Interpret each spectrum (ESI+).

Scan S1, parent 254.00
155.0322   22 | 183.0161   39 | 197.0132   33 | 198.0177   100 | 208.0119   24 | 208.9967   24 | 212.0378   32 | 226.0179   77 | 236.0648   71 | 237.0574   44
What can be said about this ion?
Likely metal adduct ion.

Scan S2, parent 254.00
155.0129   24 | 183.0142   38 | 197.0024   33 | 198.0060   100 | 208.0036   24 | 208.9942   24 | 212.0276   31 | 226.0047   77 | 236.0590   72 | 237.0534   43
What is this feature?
Likely metal adduct ion.

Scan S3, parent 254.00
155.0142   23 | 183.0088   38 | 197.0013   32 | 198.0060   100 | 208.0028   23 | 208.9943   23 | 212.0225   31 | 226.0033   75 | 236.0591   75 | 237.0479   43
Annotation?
Likely metal adduct ion.

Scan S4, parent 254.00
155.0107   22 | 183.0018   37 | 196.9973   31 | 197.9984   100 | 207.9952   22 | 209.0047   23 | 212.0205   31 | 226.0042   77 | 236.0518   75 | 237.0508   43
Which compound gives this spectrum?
Likely calcium adduct ion: CaC8H10N2O3S+.

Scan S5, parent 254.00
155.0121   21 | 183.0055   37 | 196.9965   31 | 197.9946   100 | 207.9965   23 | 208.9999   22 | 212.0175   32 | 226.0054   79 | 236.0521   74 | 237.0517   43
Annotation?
Likely calcium adduct ion: CaC8H10N2O3S+.

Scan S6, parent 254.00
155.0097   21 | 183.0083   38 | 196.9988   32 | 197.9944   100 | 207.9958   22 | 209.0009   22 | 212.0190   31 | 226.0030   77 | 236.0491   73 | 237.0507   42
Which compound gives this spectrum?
Likely calcium adduct ion: CaC8H10N2O3S+.

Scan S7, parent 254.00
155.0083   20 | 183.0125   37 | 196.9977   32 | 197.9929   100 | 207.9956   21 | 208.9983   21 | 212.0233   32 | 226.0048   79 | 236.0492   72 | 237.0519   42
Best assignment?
Likely calcium adduct ion: CaC8H10N2O3S+.

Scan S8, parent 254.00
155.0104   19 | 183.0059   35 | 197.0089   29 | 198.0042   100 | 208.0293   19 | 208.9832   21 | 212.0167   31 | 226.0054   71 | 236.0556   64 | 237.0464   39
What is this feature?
Likely metal adduct ion.

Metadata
Species: Xenorhabdus nematophila
Instrument: LTQ Velos
Method: LTQ Velos LC-MS/MS
Data set: desferrioxamine Xenorhabdus
Repository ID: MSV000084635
